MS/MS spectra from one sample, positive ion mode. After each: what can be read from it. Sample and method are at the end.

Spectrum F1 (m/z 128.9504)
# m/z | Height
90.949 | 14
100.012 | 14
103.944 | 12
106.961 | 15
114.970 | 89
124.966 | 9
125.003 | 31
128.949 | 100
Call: Likely formula C2H2Cl2O2 ([M+H]+, ion C2H3Cl2O2+). Much of the strong signal is not assigned to this ion. Observed at 10.5 min.

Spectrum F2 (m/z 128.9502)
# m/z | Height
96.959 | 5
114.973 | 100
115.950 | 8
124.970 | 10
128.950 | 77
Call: Best ion formula, uncertain: C2H3Cl2O2+. This scan alone may not settle the call. Much of the strong signal is not assigned to this ion. Observed at 10.5 min.

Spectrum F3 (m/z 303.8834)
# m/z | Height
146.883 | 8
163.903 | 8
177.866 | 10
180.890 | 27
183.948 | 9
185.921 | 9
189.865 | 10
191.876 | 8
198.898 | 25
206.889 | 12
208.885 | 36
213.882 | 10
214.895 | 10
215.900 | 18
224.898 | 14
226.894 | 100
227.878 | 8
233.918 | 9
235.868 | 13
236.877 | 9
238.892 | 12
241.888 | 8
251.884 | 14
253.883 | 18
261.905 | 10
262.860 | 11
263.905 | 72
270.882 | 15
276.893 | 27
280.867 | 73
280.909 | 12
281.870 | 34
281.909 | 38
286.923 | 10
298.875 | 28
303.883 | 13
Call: Likely inorganic or metal-containing ion. (p = 0.65). Observed at 10.5 min.

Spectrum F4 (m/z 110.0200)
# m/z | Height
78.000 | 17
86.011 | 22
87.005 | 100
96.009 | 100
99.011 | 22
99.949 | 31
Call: Likely magnesium adduct ion: MgC2H4N3O+. This scan alone may not settle the call. (p = 0.90). Observed at 10.5 min.

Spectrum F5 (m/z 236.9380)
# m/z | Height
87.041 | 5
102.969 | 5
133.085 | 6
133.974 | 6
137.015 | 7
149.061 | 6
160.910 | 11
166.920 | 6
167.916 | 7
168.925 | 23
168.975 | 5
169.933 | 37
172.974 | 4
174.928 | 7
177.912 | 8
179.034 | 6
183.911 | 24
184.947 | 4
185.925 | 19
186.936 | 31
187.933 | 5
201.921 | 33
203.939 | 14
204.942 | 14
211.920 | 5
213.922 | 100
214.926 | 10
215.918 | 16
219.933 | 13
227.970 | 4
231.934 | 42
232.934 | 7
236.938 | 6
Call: Likely inorganic or metal-containing ion. (p = 0.80). Observed at 10.5 min.

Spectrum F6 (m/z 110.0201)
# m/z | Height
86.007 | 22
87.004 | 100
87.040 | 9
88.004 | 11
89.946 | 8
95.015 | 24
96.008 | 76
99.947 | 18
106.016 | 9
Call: Likely magnesium adduct ion: MgC2H4N3O+. This scan alone may not settle the call. (p = 0.90). Observed at 10.6 min.

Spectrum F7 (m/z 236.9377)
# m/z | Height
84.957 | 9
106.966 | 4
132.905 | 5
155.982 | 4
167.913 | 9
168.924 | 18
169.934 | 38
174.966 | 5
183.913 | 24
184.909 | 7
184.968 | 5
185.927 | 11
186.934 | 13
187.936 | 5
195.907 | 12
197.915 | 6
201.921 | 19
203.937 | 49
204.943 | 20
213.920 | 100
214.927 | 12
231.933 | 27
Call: Likely inorganic or metal-containing ion. (p = 0.80). Observed at 10.6 min.

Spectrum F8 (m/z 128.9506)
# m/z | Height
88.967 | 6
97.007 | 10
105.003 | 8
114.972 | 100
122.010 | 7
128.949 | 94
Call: Best ion formula, uncertain: C2H3Cl2O2+. This scan alone may not settle the call. Much of the strong signal is not assigned to this ion. Observed at 10.5 min.

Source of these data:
Source: Homo sapiens
Acquired on: maXis
Study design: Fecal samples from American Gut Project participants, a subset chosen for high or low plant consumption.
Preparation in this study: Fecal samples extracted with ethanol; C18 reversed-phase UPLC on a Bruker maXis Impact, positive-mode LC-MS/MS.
Extract: ethanol
Method: C18 RP-UPLC, Bruker maXis Impact, positive mode
Material: feces
Dataset: AGP high/low plant consumption subset
